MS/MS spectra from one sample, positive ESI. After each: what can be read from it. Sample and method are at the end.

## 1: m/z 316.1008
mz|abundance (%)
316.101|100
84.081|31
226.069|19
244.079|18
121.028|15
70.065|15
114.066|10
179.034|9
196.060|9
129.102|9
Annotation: Tentatively N-Acetylmuramic Acid, CC(=O)NC1C(O)OC(CO)C(O)C1OC(C)C(=O)O (C11H19NO8, [M+Na]+). Class: Organooxygen compounds. (p = 0.63). Retention 0.4 min.
Structure candidates for C11H19NO8 [M+Na]+, most likely first: 76% N-Acetylmuramic Acid, CC(=O)NC1C(O)OC(CO)C(O)C1OC(C)C(=O)O | 24% not listed
Annotated peaks: m/z 70.065 C4H8N+ | m/z 84.081 C5H10N+ | m/z 121.028 C7H5O2+ | m/z 179.034 C9H7O4+ | m/z 196.060 C9H10NO4+ | m/z 226.069 C8H13NNaO5+ loss of C3H6O3 | m/z 244.079 C8H15NNaO6+ loss of C3H4O2 | m/z 316.101 precursor

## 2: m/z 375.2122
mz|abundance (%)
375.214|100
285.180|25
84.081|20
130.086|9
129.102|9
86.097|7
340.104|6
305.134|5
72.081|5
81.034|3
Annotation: Small ions: 130.086 C6H12NO2+, 129.102 C6H13N2O+, 86.097 C5H12N+, 84.081 C5H10N+, 81.034 C5H5O+, 72.081 C4H10N+. Often a marker: 86.097 (leucine or isoleucine immonium), 84.081 (lysine or pipecolate immonium); isomers are possible. Tentative formulas, best first: C17H31N2O7+ (score 0.41, explains 87%). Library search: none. Retention 0.4 min.

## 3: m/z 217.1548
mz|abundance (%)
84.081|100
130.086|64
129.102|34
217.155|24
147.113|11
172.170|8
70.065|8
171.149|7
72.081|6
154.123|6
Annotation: C10H21N2O3+; most likely C10H20N2O3 as [M+H]+. No structure assigned. Class: Carboxylic acids and derivatives. (p = 0.93). Retention 0.4 min.
Structure candidates for C10H20N2O3 [M+H]+, most likely first: 12% Lys-C4:0, CCCC(=O)NC(CCCCN)C(=O)O | 88% not listed
Annotated peaks: m/z 70.065 C4H8N+ | m/z 72.081 C4H10N+ | m/z 84.081 C5H10N+ | m/z 129.102 C6H13N2O+ loss of C4H8O2 | m/z 130.086 C6H12NO2+ loss of C4H9NO | m/z 147.113 C6H15N2O2+ loss of C4H6O | m/z 154.123 C9H16NO+ loss of CH5NO2 | m/z 171.149 C9H19N2O+ loss of CH2O2 | m/z 217.155 precursor

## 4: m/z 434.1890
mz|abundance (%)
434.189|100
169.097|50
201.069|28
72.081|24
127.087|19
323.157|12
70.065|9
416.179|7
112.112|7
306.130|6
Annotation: C17H32N5O4S2+; most likely C17H31N5O4S2 as [M+H]+. No structure assigned. Class: Carboxylic acids and derivatives. (p = 0.87). Retention 0.4 min.
Annotated peaks: m/z 70.065 C4H8N+ | m/z 72.081 C4H10N+ | m/z 112.112 C7H14N+ | m/z 127.087 C6H11N2O+ | m/z 169.097 C8H13N2O2+ | m/z 306.130 C12H24N3O2S2+ | m/z 323.157 C12H27N4O2S2+ | m/z 416.179 C17H30N5O3S2+ loss of H2O | m/z 434.189 precursor

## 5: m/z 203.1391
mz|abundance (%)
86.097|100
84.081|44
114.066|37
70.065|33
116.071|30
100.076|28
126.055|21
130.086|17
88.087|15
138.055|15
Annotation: C9H19N2O3+; most likely C9H18N2O3 as [M+H]+. No structure assigned. (p = 0.82). Retention 0.4 min.
Annotated peaks: m/z 70.065 C4H8N+ | m/z 84.081 C5H10N+ | m/z 86.097 C5H12N+ | m/z 100.076 C5H10NO+ | m/z 116.071 C5H10NO2+ loss of C4H9NO | m/z 126.055 C6H8NO2+ loss of C3H11NO | m/z 130.086 C6H12NO2+ loss of C3H7NO

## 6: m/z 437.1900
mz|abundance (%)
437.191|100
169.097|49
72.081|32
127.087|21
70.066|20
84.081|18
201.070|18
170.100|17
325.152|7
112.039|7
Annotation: Small ions: 169.097 C8H13N2O2+, 127.087 C6H11N2O+, 112.039 C5H6NO2+, 84.081 C5H10N+, 72.081 C4H10N+, 70.066 C4H8N+. Often a marker: 84.081 (lysine or pipecolate immonium), 70.066 (proline immonium); isomers are possible. No confident formula. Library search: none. Retention 0.4 min.

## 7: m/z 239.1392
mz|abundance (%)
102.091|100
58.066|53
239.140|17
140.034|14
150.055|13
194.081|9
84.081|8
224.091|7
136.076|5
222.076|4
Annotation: C12H19N2O3+; most likely C12H18N2O3 as [M+H]+. No structure assigned. This scan alone may not settle the call. (p = 0.81). Retention 0.4 min.
Annotated peaks: m/z 58.066 C3H8N+ | m/z 84.081 C5H10N+ | m/z 102.091 C5H12NO+ | m/z 136.076 C8H10NO+ | m/z 140.034 C6H6NO3+ loss of C6H13N | m/z 150.055 C8H8NO2+ loss of C4H11NO | m/z 194.081 C10H12NO3+ loss of C2H7N | m/z 239.140 precursor

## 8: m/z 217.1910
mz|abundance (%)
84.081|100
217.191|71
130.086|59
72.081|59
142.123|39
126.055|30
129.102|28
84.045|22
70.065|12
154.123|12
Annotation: Tentatively CCCC(C)NC(CCCCN)C(=O)O (C11H24N2O2, [M+H]+). Class: Carboxylic acids and derivatives. (p = 0.53). Retention 0.4 min.
Structure candidates for C11H24N2O2 [M+H]+, most likely first: 53% CCCC(C)NC(CCCCN)C(=O)O | 5% 2-amino-6-(pentan-2-ylamino)hexanoic acid, CCCC(C)NCCCCC(N)C(=O)O | 42% not listed
Annotated peaks: m/z 70.065 C4H8N+ | m/z 72.081 C4H10N+ | m/z 84.045 C4H6NO+ | m/z 84.081 C5H10N+ | m/z 129.102 C6H13N2O+ loss of C5H12O | m/z 130.086 C6H12NO2+ loss of C5H13N | m/z 142.123 C8H16NO+ loss of C3H9NO | m/z 154.123 C9H16NO+ loss of C2H9NO | m/z 217.191 precursor

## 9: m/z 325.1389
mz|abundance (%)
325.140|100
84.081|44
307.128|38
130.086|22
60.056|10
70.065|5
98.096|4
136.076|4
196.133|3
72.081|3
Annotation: Best ion formula, uncertain: C15H21N2O6+. This scan alone may not settle the call. (p = 0.79). Retention 0.4 min.
Annotated peaks: m/z 70.065 C4H8N+ | m/z 72.081 C4H10N+ | m/z 84.081 C5H10N+ | m/z 98.096 C6H12N+ | m/z 130.086 C6H12NO2+ | m/z 136.076 C8H10NO+ | m/z 196.133 C11H18NO2+ | m/z 307.128 C15H19N2O5+ loss of H2O | m/z 325.140 precursor

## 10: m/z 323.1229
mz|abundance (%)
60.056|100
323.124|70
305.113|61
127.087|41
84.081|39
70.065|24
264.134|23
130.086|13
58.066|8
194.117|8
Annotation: Best ion formula, uncertain: C15H19N2O6+. This scan alone may not settle the call. (p = 0.74). Retention 0.4 min.
Annotated peaks: m/z 58.066 C3H8N+ | m/z 70.065 C4H8N+ | m/z 84.081 C5H10N+ | m/z 127.087 C6H11N2O+ | m/z 130.086 C6H12NO2+ | m/z 194.117 C11H16NO2+ | m/z 305.113 C15H17N2O5+ loss of H2O | m/z 323.124 precursor

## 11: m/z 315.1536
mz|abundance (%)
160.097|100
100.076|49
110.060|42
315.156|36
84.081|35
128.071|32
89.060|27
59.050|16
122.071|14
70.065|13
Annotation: Small ions: 160.097 C7H14NO3+, 128.071 C6H10NO2+, 122.071 C6H8N3+, 110.060 C6H8NO+, 100.076 C5H10NO+, 89.060 C4H9O2+, 84.081 C5H10N+, 70.065 C4H8N+, 59.050 C3H7O+. Often a marker: 89.060 (polyethylene glycol unit), 84.081 (lysine or pipecolate immonium); isomers are possible. Tentative formulas, best first: C14H23N2O6+ (score 0.48, explains 90%). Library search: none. Retention 0.4 min.

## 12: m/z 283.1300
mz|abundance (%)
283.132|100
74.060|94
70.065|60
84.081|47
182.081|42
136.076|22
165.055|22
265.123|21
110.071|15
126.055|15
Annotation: Small ions: 136.076 C8H10NO+, 126.055 C6H8NO2+, 110.071 C5H8N3+, 84.081 C5H10N+, 74.060 C3H8NO+, 70.065 C4H8N+. Often a marker: 136.076 (tyrosine immonium), 110.071 (histidine immonium), 84.081 (lysine or pipecolate immonium); isomers are possible. Tentative formulas, best first: C14H15N6O+ (score 0.27, explains 63%). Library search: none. Retention 0.4 min.

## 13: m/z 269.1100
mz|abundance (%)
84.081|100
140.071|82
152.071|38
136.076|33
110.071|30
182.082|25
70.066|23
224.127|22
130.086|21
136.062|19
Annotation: Small ions: 140.071 C7H10NO2+, 136.062 C5H6N5+, 130.086 C6H12NO2+, 84.081 C5H10N+, 70.066 C4H8N+. Often a marker: 136.062 (protonated adenine), 84.081 (lysine or pipecolate immonium), 70.066 (proline immonium); isomers are possible. Tentative formulas, best first: C10H18N2NaO5+ (score 0.12, explains 66%). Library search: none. Retention 0.4 min.

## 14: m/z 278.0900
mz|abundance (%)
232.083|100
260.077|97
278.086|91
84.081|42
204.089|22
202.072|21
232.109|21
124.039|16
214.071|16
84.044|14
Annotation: Small ions: 124.039 C6H6NO2+, 84.081 C5H10N+, 84.044 C4H6NO+. Often a marker: 84.081 (lysine or pipecolate immonium); isomers are possible. No confident formula. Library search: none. Retention 0.5 min.

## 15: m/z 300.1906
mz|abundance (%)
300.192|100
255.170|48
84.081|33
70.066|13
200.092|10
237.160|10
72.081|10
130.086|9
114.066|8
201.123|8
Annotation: Best ion formula, uncertain: C14H26N3O4+. This scan alone may not settle the call. (p = 0.72). Retention 0.5 min.
Annotated peaks: m/z 70.066 C4H8N+ | m/z 72.081 C4H10N+ | m/z 84.081 C5H10N+ | m/z 114.066 C4H8N3O+ | m/z 130.086 C6H12NO2+ | m/z 200.092 C9H14NO4+ | m/z 201.123 C9H17N2O3+ loss of C5H9NO | m/z 237.160 C13H21N2O2+ loss of CH5NO2 | m/z 255.170 C13H23N2O3+ loss of CH3NO | m/z 300.192 precursor

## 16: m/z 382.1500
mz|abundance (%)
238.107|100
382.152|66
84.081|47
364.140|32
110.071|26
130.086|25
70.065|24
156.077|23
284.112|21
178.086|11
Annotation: Precursor loses H2O to 364.140. Tentative formulas, best first: C19H20N5O4+ (score 0.57, explains 91%). Top candidate: [M+H]+ of C19H19N5O4. Assuming C19H20N5O4+: main product ions: 364.140 C19H18N5O3+, 238.107 C12H16NO4+, 178.086 C10H12NO2+, 156.077 C6H10N3O2+, 130.086 C6H12NO2+, 110.071 C5H8N3+, 84.081 C5H10N+, 70.065 C4H8N+. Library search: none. Retention 0.5 min.

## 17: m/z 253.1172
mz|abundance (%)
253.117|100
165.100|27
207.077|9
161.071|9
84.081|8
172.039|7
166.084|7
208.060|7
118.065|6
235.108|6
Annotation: Best ion formula, uncertain: C12H17N2O4+. (p = 0.72). Retention 0.5 min.
Annotated peaks: m/z 84.081 C5H10N+ | m/z 118.065 C8H8N+ | m/z 161.071 C9H9N2O+ loss of C3H8O3 | m/z 172.039 C10H6NO2+ loss of C2H11NO2 | m/z 207.077 C10H11N2O3+ loss of C2H6O | m/z 208.060 C10H10NO4+ loss of C2H7N | m/z 235.108 C12H15N2O3+ loss of H2O | m/z 253.117 precursor

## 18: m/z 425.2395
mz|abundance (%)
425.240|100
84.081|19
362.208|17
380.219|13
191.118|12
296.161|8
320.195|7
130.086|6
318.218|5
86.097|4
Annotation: C20H33N4O6+; most likely C20H32N4O6 as [M+H]+. No structure assigned. Class: Carboxylic acids and derivatives. (p = 0.72). Retention 0.5 min.
Annotated peaks: m/z 84.081 C5H10N+ | m/z 86.097 C5H12N+ | m/z 130.086 C6H12NO2+ | m/z 191.118 C11H15N2O+ | m/z 318.218 C18H28N3O2+ | m/z 362.208 C19H28N3O4+ loss of CH5NO2 | m/z 380.219 C19H30N3O5+ loss of CH3NO | m/z 425.240 precursor

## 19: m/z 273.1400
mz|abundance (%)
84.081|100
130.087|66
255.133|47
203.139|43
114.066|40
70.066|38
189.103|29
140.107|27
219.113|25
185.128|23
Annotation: Small ions: 130.087 C6H12NO2+, 84.081 C5H10N+, 70.066 C4H8N+. Often a marker: 84.081 (lysine or pipecolate immonium), 70.066 (proline immonium); isomers are possible. No confident formula. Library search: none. Retention 0.5 min.

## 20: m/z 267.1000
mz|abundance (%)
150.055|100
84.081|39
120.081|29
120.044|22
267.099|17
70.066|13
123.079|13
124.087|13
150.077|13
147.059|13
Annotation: Small ions: 124.087 C6H10N3+, 120.081 C8H10N+, 84.081 C5H10N+, 70.066 C4H8N+. Often a marker: 120.081 (phenylalanine immonium), 84.081 (lysine or pipecolate immonium); isomers are possible. Tentative formulas, best first: C12H16ClN4O+ (score 0.40, explains 66%); C9H19N2O5S+ (score 0.09, explains 63%). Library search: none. Retention 0.5 min.

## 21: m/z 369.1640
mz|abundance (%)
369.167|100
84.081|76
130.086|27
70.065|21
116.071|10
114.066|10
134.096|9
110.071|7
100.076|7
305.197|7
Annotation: Small ions: 134.096 C9H12N+, 130.086 C6H12NO2+, 116.071 C5H10NO2+, 114.066 C4H8N3O+, 110.071 C5H8N3+, 100.076 C5H10NO+, 84.081 C5H10N+, 70.065 C4H8N+. Often a marker: 84.081 (lysine or pipecolate immonium), 70.065 (proline immonium); isomers are possible. Tentative formulas, best first: C11H26N6O6P+ (score 0.14, explains 84%). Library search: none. Retention 0.5 min.

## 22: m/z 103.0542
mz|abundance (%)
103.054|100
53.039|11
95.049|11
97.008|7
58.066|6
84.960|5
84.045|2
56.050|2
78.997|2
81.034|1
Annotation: The ion is C8H7+. This scan alone may not settle the call. Retention 0.5 min.

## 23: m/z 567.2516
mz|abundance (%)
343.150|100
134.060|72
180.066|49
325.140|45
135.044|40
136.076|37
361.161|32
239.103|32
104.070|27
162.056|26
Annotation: Small ions: 136.076 C8H10NO+, 104.070 C4H10NO2+. Often a marker: 136.076 (tyrosine immonium); isomers are possible. No confident formula. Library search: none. Retention 0.5 min.

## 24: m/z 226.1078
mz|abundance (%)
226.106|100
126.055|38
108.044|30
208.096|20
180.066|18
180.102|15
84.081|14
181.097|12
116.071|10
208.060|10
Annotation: C11H16NO4+; most likely C11H15NO4 as [M+H]+. No structure assigned. (p = 0.74). Retention 0.5 min.
Annotated peaks: m/z 84.081 C5H10N+ | m/z 108.044 C6H6NO+ | m/z 116.071 C5H10NO2+ | m/z 126.055 C6H8NO2+ | m/z 180.066 C9H10NO3+ loss of C2H6O | m/z 180.102 C10H14NO2+ loss of CH2O2 | m/z 208.096 C11H14NO3+ loss of H2O | m/z 226.106 precursor

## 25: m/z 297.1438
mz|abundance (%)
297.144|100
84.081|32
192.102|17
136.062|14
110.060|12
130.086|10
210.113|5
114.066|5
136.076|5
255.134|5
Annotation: Best ion formula, uncertain: C14H21N2O5+. Class: Carboxylic acids and derivatives. (p = 0.56). Retention 0.5 min.
Annotated peaks: m/z 84.081 C5H10N+ | m/z 110.060 C6H8NO+ | m/z 130.086 C6H12NO2+ | m/z 136.076 C8H10NO+ | m/z 192.102 C11H14NO2+ | m/z 210.113 C11H16NO3+ loss of C3H5NO2 | m/z 255.134 C12H19N2O4+ loss of C2H2O | m/z 297.144 precursor

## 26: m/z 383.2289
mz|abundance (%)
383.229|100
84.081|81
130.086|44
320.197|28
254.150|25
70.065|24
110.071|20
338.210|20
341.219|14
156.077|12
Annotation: C18H31N4O5+; most likely C18H30N4O5 as [M+H]+. No structure assigned. Class: Carboxylic acids and derivatives. (p = 0.88). Retention 0.5 min.
Annotated peaks: m/z 70.065 C4H8N+ | m/z 84.081 C5H10N+ | m/z 110.071 C5H8N3+ | m/z 130.086 C6H12NO2+ | m/z 156.077 C6H10N3O2+ | m/z 254.150 C12H20N3O3+ | m/z 320.197 C17H26N3O3+ loss of CH5NO2 | m/z 341.219 C16H29N4O4+ loss of C2H2O | m/z 383.229 precursor

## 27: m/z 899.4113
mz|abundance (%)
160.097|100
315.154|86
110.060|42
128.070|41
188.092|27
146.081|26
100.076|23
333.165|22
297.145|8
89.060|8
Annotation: Small ions: 160.097 C7H14NO3+, 146.081 C6H12NO3+, 128.070 C6H10NO2+, 110.060 C6H8NO+, 100.076 C5H10NO+, 89.060 C4H9O2+. No confident formula. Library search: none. Retention 0.5 min.

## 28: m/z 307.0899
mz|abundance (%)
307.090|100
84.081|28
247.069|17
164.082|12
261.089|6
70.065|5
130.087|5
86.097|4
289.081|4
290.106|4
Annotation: Best ion formula, uncertain: C12H16N2NaO6+. This scan alone may not settle the call. (p = 0.70). Retention 0.6 min.
Annotated peaks: m/z 70.065 C4H8N+ | m/z 84.081 C5H10N+ | m/z 86.097 C5H12N+ | m/z 130.087 C6H12NO2+ | m/z 247.069 C10H12N2NaO4+ loss of C2H4O2 | m/z 289.081 C12H14N2NaO5+ loss of H2O | m/z 307.090 precursor

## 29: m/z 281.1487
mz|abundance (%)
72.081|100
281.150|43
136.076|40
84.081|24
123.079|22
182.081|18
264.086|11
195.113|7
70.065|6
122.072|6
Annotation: [M+H]+ of C14H20N2O4; probably Val-Tyr, CC(C)C(N)C(=O)NC(Cc1ccc(O)cc1)C(=O)O or a near isomer. Class: Carboxylic acids and derivatives. (p = 0.71). Retention 0.6 min.
Structure candidates for C14H20N2O4 [M+H]+, most likely first: 71% Val-Tyr, CC(C)C(N)C(=O)NC(Cc1ccc(O)cc1)C(=O)O | 29% not listed
Annotated peaks: m/z 70.065 C4H8N+ | m/z 72.081 C4H10N+ | m/z 84.081 C5H10N+ | m/z 136.076 C8H10NO+ | m/z 182.081 C9H12NO3+ loss of C5H9NO | m/z 195.113 C10H15N2O2+ loss of C4H6O2 | m/z 281.150 precursor

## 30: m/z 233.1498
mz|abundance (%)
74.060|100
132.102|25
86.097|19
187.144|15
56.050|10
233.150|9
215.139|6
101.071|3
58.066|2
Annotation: C10H21N2O4+; most likely C10H20N2O4 as [M+H]+. No structure assigned. Class: Carboxylic acids and derivatives. (p = 0.99). Retention 0.6 min.
Structure candidates for C10H20N2O4 [M+H]+, most likely first: 30% Threonylleucine, CC(C)CC(NC(=O)C(N)C(C)O)C(=O)O | 10% Thr-Ile, CCC(C)C(NC(=O)C(N)C(C)O)C(=O)O | 60% not listed
Annotated peaks: m/z 56.050 C3H6N+ | m/z 74.060 C3H8NO+ | m/z 86.097 C5H12N+ | m/z 132.102 C6H14NO2+ | m/z 187.144 C9H19N2O2+ loss of CH2O2 | m/z 215.139 C10H19N2O3+ loss of H2O | m/z 233.150 precursor

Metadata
Organism: Mus musculus
Acquired on: Q Exactive
Study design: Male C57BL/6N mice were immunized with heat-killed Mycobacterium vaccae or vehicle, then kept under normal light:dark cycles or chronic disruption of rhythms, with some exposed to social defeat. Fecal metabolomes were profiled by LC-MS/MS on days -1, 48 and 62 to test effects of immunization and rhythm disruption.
Social defeat: SD
Method: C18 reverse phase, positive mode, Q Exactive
Strain: C57BL/6N
Setting: normal light:dark cycle
Latitude and longitude as deposited: 40.10 N, 107.25 W
Time: day -1
Material: feces
Treatment: vehicle (borate-buffered saline)
Title: ONR Primary - Stool
